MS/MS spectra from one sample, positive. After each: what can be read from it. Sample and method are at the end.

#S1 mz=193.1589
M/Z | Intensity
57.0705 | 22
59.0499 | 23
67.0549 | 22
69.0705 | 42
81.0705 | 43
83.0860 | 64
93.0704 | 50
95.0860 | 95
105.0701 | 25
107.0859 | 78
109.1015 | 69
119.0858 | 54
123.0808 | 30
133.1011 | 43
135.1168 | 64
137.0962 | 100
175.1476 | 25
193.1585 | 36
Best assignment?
C13H21O+; most likely C13H20O as [M+H]+. No structure assigned. It comes off at 9.9 min.
Ranked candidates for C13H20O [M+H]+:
- beta-ionone, CC(=O)C=CC1=C(C)CCCC1(C)C, p=0.29
- 2-methyl-3-(2,6,6-trimethylcyclohex-2-en-1-yl)prop-2-enal, CC(C=O)=CC1C(C)=CCCC1(C)C, p=0.04
- 3a,6-dimethyl-6a-propan-2-yl-3,4-dihydro-1H-pentalen-2-one, CC1=CCC2(C)CC(=O)CC12C(C)C, p=0.04
- CC(C)=C1CCC2(C)CC(=O)CC12C, p=0.03
- none of these, p=0.60
Assigned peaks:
- 193.1585 C13H21O+ precursor
- 175.1476 C13H19+ (loss of H2O)
- 137.0962 C9H13O+ (loss of C4H8)
- 135.1168 C10H15+ (loss of C3H6O)
- 133.1011 C10H13+ (loss of C3H8O)
- 123.0808 C8H11O+ (loss of C5H10)
- 119.0858 C9H11+ (loss of C4H10O)
- 109.1015 C8H13+ (loss of C5H8O)
- 107.0859 C8H11+ (loss of C5H10O)
- 105.0701 C8H9+ (loss of C5H12O)
- 95.0860 C7H11+ (loss of C6H10O)
- 93.0704 C7H9+
- 83.0860 C6H11+
- 81.0705 C6H9+
- 69.0705 C5H9+
- 67.0549 C5H7+
- 59.0499 C3H7O+
- 57.0705 C4H9+

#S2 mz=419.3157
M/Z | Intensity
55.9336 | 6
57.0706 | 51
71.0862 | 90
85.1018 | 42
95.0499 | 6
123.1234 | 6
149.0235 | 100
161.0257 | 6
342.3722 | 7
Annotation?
C26H43O4+; most likely C26H42O4 as [M+H]+. No structure assigned. It comes off at 9.9 min.
Ranked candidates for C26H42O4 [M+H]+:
- Diisononyl phthalate, CC(C)CCCCCCOC(=O)c1ccccc1C(=O)OCCCCCCC(C)C, p=0.30
- Bis(3,5,5-trimethylhexyl) phthalate, CC(CCOC(=O)c1ccccc1C(=O)OCCC(C)CC(C)(C)C)CC(C)(C)C, p=0.05
- bis(2,4-dimethylheptyl) benzene-1,2-dicarboxylate, CCCC(C)CC(C)COC(=O)c1ccccc1C(=O)OCC(C)CC(C)CCC, p=0.03
- none of these, p=0.62
Assigned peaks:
- 149.0235 C8H5O3+
- 95.0499 C6H7O+
- 85.1018 C6H13+
- 71.0862 C5H11+
- 57.0706 C4H9+

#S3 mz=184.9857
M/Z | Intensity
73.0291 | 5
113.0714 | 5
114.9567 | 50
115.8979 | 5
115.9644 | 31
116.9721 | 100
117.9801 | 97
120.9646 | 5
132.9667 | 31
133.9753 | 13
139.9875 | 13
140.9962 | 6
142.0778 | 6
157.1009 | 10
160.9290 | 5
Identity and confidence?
Reads as inorganic or metal-containing ion. It comes off at 9.9 min.

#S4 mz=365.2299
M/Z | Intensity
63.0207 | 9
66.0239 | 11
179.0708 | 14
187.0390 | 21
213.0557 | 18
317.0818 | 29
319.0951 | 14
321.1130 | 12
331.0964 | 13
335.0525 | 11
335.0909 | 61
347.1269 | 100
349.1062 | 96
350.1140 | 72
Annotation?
Tentative composition C19H34NaO5+. Another ion of the same compound would help confirm this. It comes off at 9.9 min.

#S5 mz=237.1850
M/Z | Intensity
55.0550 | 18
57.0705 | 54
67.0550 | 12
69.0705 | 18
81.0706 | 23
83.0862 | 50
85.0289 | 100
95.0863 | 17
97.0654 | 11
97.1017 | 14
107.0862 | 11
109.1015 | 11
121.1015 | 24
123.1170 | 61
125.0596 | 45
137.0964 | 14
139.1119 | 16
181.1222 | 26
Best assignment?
C15H25O2+; most likely C15H24O2 as [M+H]+. No structure assigned. It comes off at 9.9 min.
Assigned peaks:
- 181.1222 C11H17O2+ (loss of C4H8)
- 139.1119 C9H15O+ (loss of C6H10O)
- 137.0964 C9H13O+
- 125.0596 C7H9O2+
- 123.1170 C9H15+
- 121.1015 C9H13+
- 109.1015 C8H13+
- 107.0862 C8H11+
- 97.1017 C7H13+
- 97.0654 C6H9O+
- 95.0863 C7H11+
- 85.0289 C4H5O2+
- 83.0862 C6H11+
- 81.0706 C6H9+
- 69.0705 C5H9+
- 67.0550 C5H7+
- 57.0705 C4H9+
- 55.0550 C4H7+

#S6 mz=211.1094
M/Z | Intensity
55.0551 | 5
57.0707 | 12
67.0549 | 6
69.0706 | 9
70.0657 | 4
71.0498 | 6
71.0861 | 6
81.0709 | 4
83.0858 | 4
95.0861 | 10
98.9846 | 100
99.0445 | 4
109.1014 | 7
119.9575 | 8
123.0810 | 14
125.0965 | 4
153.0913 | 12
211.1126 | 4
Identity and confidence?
Tentative composition C8H20O4P+. It comes off at 9.9 min.
Assigned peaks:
- 125.0965 C8H13O+ (loss of H7O3P)
- 123.0810 C8H11O+ (loss of H9O3P)
- 109.1014 C8H13+
- 98.9846 H4O4P+
- 95.0861 C7H11+
- 83.0858 C6H11+
- 81.0709 C6H9+
- 71.0861 C5H11+
- 71.0498 C4H7O+
- 69.0706 C5H9+
- 67.0549 C5H7+
- 57.0707 C4H9+
- 55.0551 C4H7+

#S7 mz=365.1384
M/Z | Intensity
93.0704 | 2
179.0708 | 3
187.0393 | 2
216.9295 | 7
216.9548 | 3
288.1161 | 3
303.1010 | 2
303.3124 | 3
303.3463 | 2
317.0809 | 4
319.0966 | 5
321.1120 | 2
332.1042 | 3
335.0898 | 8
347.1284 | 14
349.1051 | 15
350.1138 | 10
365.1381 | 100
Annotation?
Ion formula C22H21O5+; adduct and structure open. Possibly formed in the source. It comes off at 9.9 min.

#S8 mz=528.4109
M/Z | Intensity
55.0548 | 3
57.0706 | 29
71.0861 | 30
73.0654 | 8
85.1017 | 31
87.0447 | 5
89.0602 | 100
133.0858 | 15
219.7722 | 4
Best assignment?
Tentatively CCCCCCCCCCOCCOCCOCCOCCOCCOCCOCCOCCO or a related isomer (C26H54O9, [M+NH4]+). It comes off at 9.9 min.
Ranked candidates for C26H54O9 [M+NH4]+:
- CCCCCCCCCCOCCOCCOCCOCCOCCOCCOCCOCCO, p=0.69
- none of these, p=0.31
Assigned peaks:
- 133.0858 C6H13O3+
- 89.0602 C4H9O2+
- 87.0447 C4H7O2+
- 85.1017 C6H13+
- 73.0654 C4H9O+
- 71.0861 C5H11+
- 57.0706 C4H9+

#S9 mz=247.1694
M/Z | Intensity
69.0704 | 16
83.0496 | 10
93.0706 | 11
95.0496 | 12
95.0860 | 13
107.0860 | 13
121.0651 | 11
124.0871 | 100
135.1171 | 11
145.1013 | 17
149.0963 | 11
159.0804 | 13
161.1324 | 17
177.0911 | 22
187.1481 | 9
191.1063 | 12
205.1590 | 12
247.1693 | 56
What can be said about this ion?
Ion formula C16H23O2+; adduct and structure open. It comes off at 9.9 min.
Assigned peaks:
- 247.1693 C16H23O2+ precursor
- 205.1590 C14H21O+ (loss of C2H2O)
- 191.1063 C12H15O2+ (loss of C4H8)
- 187.1481 C14H19+ (loss of C2H4O2)
- 177.0911 C11H13O2+ (loss of C5H10)
- 161.1324 C12H17+ (loss of C4H6O2)
- 159.0804 C11H11O+ (loss of C5H12O)
- 149.0963 C10H13O+ (loss of C6H10O)
- 145.1013 C11H13+
- 135.1171 C10H15+
- 121.0651 C8H9O+
- 107.0860 C8H11+
- 95.0860 C7H11+
- 95.0496 C6H7O+
- 93.0706 C7H9+
- 83.0496 C5H7O+
- 69.0704 C5H9+

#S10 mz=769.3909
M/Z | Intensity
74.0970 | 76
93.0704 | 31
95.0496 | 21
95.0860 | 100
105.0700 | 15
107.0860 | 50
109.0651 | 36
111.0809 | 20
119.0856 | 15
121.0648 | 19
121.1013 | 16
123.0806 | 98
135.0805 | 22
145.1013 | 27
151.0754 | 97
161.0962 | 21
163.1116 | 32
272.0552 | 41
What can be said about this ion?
Tentatively CCCNCc1c2c(O)c3c(O)c(C)c4c(c3c1O)C(=O)C(C)(OC=CC(OC)C(C)C(OC(C)=O)C(C)C(O)C(C)C(O)C(C)C=CC=C(C)C(=O)N2)O4 or a related isomer (C41H56N2O12, [M+H]+). It comes off at 9.9 min.
Ranked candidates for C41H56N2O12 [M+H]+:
- CCN(CC)C(=O)COc1cc2c(O)c3c(O)c(C)c4c(c13)C(=O)C(C)(OC=CC(OC)C(C)C(O)C(C)C(O)C(C)C(O)C(C)C=CC=C(C)C(=O)N2)O4, p=0.29
- CCCNCc1c2c(O)c3c(O)c(C)c4c(c3c1O)C(=O)C(C)(OC=CC(OC)C(C)C(OC(C)=O)C(C)C(O)C(C)C(O)C(C)C=CC=C(C)C(=O)N2)O4, p=0.07
- none of these, p=0.64
Assigned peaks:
- 272.0552 C14H10NO5+
- 163.1116 C11H15O+
- 161.0962 C11H13O+
- 151.0754 C9H11O2+
- 145.1013 C11H13+
- 135.0805 C9H11O+
- 123.0806 C8H11O+
- 121.1013 C9H13+
- 121.0648 C8H9O+
- 119.0856 C9H11+
- 111.0809 C7H11O+
- 109.0651 C7H9O+
- 107.0860 C8H11+
- 105.0700 C8H9+
- 95.0860 C7H11+
- 95.0496 C6H7O+
- 93.0704 C7H9+
- 74.0970 C4H12N+

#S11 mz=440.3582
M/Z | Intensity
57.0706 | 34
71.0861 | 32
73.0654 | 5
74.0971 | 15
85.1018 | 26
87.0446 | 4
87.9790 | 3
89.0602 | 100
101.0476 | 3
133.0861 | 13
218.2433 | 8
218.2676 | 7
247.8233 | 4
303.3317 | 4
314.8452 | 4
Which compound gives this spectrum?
Tentatively CCCCCCCCCCOCCOCCOCCOCCOCCOCCO or a related isomer (C22H46O7, [M+NH4]+). Class: Organooxygen compounds. It comes off at 9.9 min.
Ranked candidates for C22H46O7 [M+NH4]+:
- CCCCCCCCCCOCCOCCOCCOCCOCCOCCO, p=0.60
- CC(C)CCCCCCCOCCOCCOCCOCCOCCOCCO, p=0.06
- none of these, p=0.34
Assigned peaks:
- 133.0861 C6H13O3+
- 89.0602 C4H9O2+
- 87.0446 C4H7O2+
- 85.1018 C6H13+
- 73.0654 C4H9O+
- 71.0861 C5H11+
- 57.0706 C4H9+

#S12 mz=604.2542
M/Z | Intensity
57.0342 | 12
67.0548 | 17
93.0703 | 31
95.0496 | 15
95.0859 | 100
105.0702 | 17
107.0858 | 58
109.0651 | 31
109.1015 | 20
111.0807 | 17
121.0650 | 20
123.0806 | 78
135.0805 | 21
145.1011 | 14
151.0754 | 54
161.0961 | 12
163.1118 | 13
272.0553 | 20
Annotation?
Tentative composition C34H38NO9+. It comes off at 10.0 min.
Ranked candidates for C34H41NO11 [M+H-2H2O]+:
- Demethyl-desacetyl-rifamycin S, CC1=CC=CC(C)C(O)C(C)C(O)C(C)C(O)C(C)C(O)C=COC2(C)Oc3c(C)c(O)c4c(c3C2=O)C(=O)C=C(NC1=O)C4=O, p=0.10
- none of these, p=0.90
Assigned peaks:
- 272.0553 C14H10NO5+
- 163.1118 C11H15O+
- 161.0961 C11H13O+
- 151.0754 C9H11O2+
- 145.1011 C11H13+
- 135.0805 C9H11O+
- 123.0806 C8H11O+
- 121.0650 C8H9O+
- 111.0807 C7H11O+
- 109.1015 C8H13+
- 109.0651 C7H9O+
- 107.0858 C8H11+
- 105.0702 C8H9+
- 95.0859 C7H11+
- 95.0496 C6H7O+
- 93.0703 C7H9+
- 67.0548 C5H7+
- 57.0342 C3H5O+

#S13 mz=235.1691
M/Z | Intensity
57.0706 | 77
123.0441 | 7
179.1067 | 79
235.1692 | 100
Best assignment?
[M+H]+ of C15H22O2; best candidate, uncertain: 3,5-Ditert-butyl-4-hydroxybenzaldehyde, CC(C)(C)c1cc(C=O)cc(C(C)(C)C)c1O. It comes off at 10.0 min.
Ranked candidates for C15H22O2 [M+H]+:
- 3,5-Ditert-butyl-4-hydroxybenzaldehyde, CC(C)(C)c1cc(C=O)cc(C(C)(C)C)c1O, p=0.59
- 3,5-Di-tert-butylsalicylaldehyde, CC(C)(C)c1cc(C=O)c(O)c(C(C)(C)C)c1, p=0.06
- none of these, p=0.35
Assigned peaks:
- 235.1692 C15H23O2+ precursor
- 179.1067 C11H15O2+ (loss of C4H8)
- 123.0441 C7H7O2+
- 57.0706 C4H9+

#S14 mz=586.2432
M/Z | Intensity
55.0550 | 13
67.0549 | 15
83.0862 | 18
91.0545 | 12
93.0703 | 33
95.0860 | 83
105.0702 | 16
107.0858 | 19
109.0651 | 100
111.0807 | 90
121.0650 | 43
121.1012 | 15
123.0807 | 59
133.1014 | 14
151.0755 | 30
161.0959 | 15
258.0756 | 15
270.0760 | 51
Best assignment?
Formula candidates: C34H36NO8+, score 0.70; C26H40N3O10S+, score 0.10. If right, neutral C34H35NO8, [M+H]+. If C34H36NO8+: main product ions: 270.0760 C15H12NO4+, 258.0756 C14H12NO4+, 161.0959 C11H13O+, 151.0755 C9H11O2+, 133.1014 C10H13+, 123.0807 C8H11O+, 121.1012 C9H13+, 121.0650 C8H9O+, 111.0807 C7H11O+, 109.0651 C7H9O+, 107.0858 C8H11+, 105.0702 C8H9+, 95.0860 C7H11+, 93.0703 C7H9+, 91.0545 C7H7+, 83.0862 C6H11+, 67.0549 C5H7+, 55.0550 C4H7+. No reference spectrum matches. It comes off at 10.0 min.

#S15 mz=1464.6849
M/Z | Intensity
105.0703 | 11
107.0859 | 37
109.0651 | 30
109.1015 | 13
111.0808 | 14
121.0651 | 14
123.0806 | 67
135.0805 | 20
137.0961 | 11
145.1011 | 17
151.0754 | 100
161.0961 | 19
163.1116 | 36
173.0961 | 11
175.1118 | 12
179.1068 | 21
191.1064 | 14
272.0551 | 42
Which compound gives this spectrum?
Fragments with one fitting formula: 173.0961 C12H13O+, 163.1116 C11H15O+, 161.0961 C11H13O+, 145.1011 C11H13+, 137.0961 C9H13O+, 135.0805 C9H11O+, 123.0806 C8H11O+, 121.0651 C8H9O+, 111.0808 C7H11O+, 109.1015 C8H13+, 109.0651 C7H9O+, 107.0859 C8H11+, 105.0703 C8H9+. Formula: undetermined. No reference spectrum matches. It comes off at 10.0 min.

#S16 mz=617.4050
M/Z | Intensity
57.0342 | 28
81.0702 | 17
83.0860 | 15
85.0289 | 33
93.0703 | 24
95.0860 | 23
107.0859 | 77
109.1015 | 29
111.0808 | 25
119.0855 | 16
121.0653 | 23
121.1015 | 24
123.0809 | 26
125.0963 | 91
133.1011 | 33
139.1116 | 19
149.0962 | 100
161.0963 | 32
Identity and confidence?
Tentative composition C36H57O8+. It comes off at 10.0 min.
Assigned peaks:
- 161.0963 C11H13O+
- 149.0962 C10H13O+
- 139.1116 C9H15O+
- 133.1011 C10H13+
- 125.0963 C8H13O+
- 123.0809 C8H11O+
- 121.1015 C9H13+
- 121.0653 C8H9O+
- 119.0855 C9H11+
- 111.0808 C7H11O+
- 109.1015 C8H13+
- 107.0859 C8H11+
- 95.0860 C7H11+
- 93.0703 C7H9+
- 85.0289 C4H5O2+
- 83.0860 C6H11+
- 81.0702 C6H9+
- 57.0342 C3H5O+

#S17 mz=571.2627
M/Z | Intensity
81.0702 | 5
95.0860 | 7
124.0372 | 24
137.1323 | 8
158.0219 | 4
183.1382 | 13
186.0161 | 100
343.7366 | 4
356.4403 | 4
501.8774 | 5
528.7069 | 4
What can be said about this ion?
[M+Na]+ of C28H40N2O9; best candidate, uncertain: Antimycin A, CCCCCCC1C(=O)OC(C)C(NC(=O)c2cccc(NC=O)c2O)C(=O)OC(C)C1OC(=O)CC(C)C. It comes off at 10.0 min.
Ranked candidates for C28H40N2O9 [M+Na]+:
- Antimycin A, CCCCCCC1C(=O)OC(C)C(NC(=O)c2cccc(NC=O)c2O)C(=O)OC(C)C1OC(=O)CC(C)C, p=0.59
- Antimycin A1a, CCCCCCC1C(=O)OC(C)C(NC(=O)c2cccc(NC=O)c2O)C(=O)OC(C)C1OC(=O)C(C)CC, p=0.14
- CCCCCCC1C(=O)OC(C)C(NC(=O)c2cccc(NC=O)c2O)C(=O)OC(C)C1C(C)(CC)C(=O)O, p=0.03
- none of these, p=0.24
Assigned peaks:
- 186.0161 C8H5NNaO3+
- 183.1382 C11H19O2+
- 158.0219 C7H5NNaO2+
- 137.1323 C10H17+
- 124.0372 C4H7NNaO2+
- 95.0860 C7H11+
- 81.0702 C6H9+

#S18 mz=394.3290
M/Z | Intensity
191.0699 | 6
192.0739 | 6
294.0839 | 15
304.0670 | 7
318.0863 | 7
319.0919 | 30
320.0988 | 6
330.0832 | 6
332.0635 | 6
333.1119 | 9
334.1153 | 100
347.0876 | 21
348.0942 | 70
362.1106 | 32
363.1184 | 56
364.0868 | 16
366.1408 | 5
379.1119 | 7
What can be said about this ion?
Ion formula C22H45NNaO3+; adduct and structure open. Another ion of the same compound would help confirm this. Some main peaks are unassigned, so the spectrum may be mixed. It comes off at 10.1 min.

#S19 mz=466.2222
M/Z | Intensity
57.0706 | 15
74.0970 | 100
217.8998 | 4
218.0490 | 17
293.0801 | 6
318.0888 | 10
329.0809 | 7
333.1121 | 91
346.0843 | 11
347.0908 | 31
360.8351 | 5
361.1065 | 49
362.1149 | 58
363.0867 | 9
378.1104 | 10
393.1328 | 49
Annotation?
C27H32NO6+; most likely C27H31NO6 as [M+H]+. No structure assigned. It comes off at 10.1 min.
Assigned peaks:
- 393.1328 C23H21O6+ (loss of C4H11N)
- 362.1149 C22H18O5+•
- 333.1121 C21H17O4+
- 74.0970 C4H12N+
- 57.0706 C4H9+

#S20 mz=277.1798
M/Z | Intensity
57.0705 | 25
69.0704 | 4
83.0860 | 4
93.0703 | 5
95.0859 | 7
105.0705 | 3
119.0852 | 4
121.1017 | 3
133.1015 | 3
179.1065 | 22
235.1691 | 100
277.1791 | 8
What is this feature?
C17H25O3+; most likely C17H24O3 as [M+H]+. No structure assigned. It comes off at 10.1 min.
Ranked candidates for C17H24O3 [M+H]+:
- (2,6-ditert-butyl-4-formylphenyl) acetate, CC(=O)Oc1c(C(C)(C)C)cc(C=O)cc1C(C)(C)C, p=0.34
- (2,4-ditert-butyl-6-formylphenyl) acetate, CC(=O)Oc1c(C=O)cc(C(C)(C)C)cc1C(C)(C)C, p=0.05
- (3,6-ditert-butyl-2-formylphenyl) acetate, CC(=O)Oc1c(C(C)(C)C)ccc(C(C)(C)C)c1C=O, p=0.03
- CC(=O)OC=C1C=C(C(C)(C)C)C(=O)C(C(C)(C)C)=C1, p=0.03
- none of these, p=0.55
Assigned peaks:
- 277.1791 C17H25O3+ precursor
- 235.1691 C15H23O2+ (loss of C2H2O)
- 179.1065 C11H15O2+ (loss of C6H10O)
- 95.0859 C7H11+
- 93.0703 C7H9+
- 57.0705 C4H9+

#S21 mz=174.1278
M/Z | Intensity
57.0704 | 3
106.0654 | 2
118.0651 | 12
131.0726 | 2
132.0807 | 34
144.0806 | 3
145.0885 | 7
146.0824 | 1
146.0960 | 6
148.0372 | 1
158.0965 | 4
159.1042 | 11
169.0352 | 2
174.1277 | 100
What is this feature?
[M+H]+ of C12H15N; probably 2,2,4-Trimethyl-1,2-dihydroquinoline, CC1=CC(C)(C)Nc2ccccc21 or a near isomer. It comes off at 10.1 min.
Ranked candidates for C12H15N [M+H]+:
- 2,2,4-Trimethyl-1,2-dihydroquinoline, CC1=CC(C)(C)Nc2ccccc21, p=0.48
- none of these, p=0.52
Assigned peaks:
- 174.1277 C12H16N+ precursor
- 159.1042 C11H13N+•
- 158.0965 C11H12N+ (loss of CH4)
- 146.0960 C10H12N+ (loss of C2H4)
- 145.0885 C10H11N+•
- 144.0806 C10H10N+ (loss of C2H6)
- 132.0807 C9H10N+ (loss of C3H6)
- 118.0651 C8H8N+ (loss of C4H8)
- 106.0654 C7H8N+ (loss of C5H8)
- 57.0704 C4H9+

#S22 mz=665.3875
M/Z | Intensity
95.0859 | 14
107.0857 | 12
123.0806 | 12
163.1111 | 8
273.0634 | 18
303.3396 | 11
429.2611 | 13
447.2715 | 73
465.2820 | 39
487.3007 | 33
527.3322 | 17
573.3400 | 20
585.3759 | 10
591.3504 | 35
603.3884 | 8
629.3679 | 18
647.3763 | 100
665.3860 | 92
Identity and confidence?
Tentatively 3-O-Demethylmonensin B, CC1CC(C)C(O)(CO)OC1C1CC(C)C(C2(C)CCC(C3(C)CCC4(CC(O)C(C)C(C(C)C(O)C(C)C(=O)O)O4)O3)O2)O1 or a related isomer (C34H58O11, [M+Na]+). It comes off at 10.1 min.
Ranked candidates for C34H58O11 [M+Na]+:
- 3-O-Demethylmonensin B, CC1CC(C)C(O)(CO)OC1C1CC(C)C(C2(C)CCC(C3(C)CCC4(CC(O)C(C)C(C(C)C(O)C(C)C(=O)O)O4)O3)O2)O1, p=0.27
- none of these, p=0.73
Assigned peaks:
- 665.3860 C34H58NaO11+ precursor
- 647.3763 C34H56NaO10+ (loss of H2O)
- 603.3884 C33H56NaO8+ (loss of CH2O3)
- 591.3504 C31H52NaO9+ (loss of C3H6O2)
- 585.3759 C33H54NaO7+ (loss of CH4O4)
- 573.3400 C31H50NaO8+ (loss of C3H8O3)
- 465.2820 C24H42NaO7+
- 447.2715 C24H40NaO6+
- 429.2611 C24H38NaO5+
- 163.1111 C11H15O+
- 123.0806 C8H11O+
- 107.0857 C8H11+
- 95.0859 C7H11+

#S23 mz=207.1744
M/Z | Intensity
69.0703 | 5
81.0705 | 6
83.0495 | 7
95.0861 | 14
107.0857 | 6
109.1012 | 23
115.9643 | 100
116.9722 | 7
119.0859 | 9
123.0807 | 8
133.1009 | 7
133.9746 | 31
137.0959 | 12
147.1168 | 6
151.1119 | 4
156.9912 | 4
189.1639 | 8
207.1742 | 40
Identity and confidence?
C14H23O+; most likely C14H22O as [M+H]+. No structure assigned. Some main peaks are unassigned, so the spectrum may be mixed. It comes off at 10.1 min.

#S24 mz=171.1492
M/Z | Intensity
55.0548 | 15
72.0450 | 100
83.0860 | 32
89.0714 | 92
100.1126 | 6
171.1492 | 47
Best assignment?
C9H19N2O+; most likely C9H18N2O as [M+H]+. No structure assigned. It comes off at 10.2 min.
Ranked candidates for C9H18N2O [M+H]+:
- 3-Cyclohexyl-1,1-dimethylurea, CN(C)C(=O)NC1CCCCC1, p=0.15
- none of these, p=0.85
Assigned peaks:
- 171.1492 C9H19N2O+ precursor
- 100.1126 C6H14N+ (loss of C3H5NO)
- 89.0714 C3H9N2O+ (loss of C6H10)
- 83.0860 C6H11+ (loss of C3H8N2O)
- 72.0450 C3H6NO+ (loss of C6H13N)
- 55.0548 C4H7+

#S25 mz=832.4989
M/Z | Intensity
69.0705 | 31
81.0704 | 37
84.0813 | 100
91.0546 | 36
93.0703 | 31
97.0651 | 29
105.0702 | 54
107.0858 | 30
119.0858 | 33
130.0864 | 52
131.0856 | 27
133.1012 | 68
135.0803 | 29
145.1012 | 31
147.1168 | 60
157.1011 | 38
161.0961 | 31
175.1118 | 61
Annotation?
Fragments with one fitting formula: 157.1011 C12H13+, 147.1168 C11H15+, 145.1012 C11H13+, 135.0803 C9H11O+, 133.1012 C10H13+, 131.0856 C10H11+, 130.0864 C6H12NO2+, 119.0858 C9H11+, 107.0858 C8H11+, 105.0702 C8H9+, 97.0651 C6H9O+, 93.0703 C7H9+, 91.0546 C7H7+, 84.0813 C5H10N+, 81.0704 C6H9+. Possible markers: 91.0546 (benzyl or tropylium), 84.0813 (lysine or pipecolate immonium). Formula: undetermined. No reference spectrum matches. It comes off at 10.3 min.

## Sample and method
Instrument: Q Exactive HF
Preparation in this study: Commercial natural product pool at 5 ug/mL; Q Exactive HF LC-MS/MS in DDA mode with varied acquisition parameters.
This injection: method: DDA, NCE 40; material: commercial natural products pool; dose: 5 ug/mL
Title: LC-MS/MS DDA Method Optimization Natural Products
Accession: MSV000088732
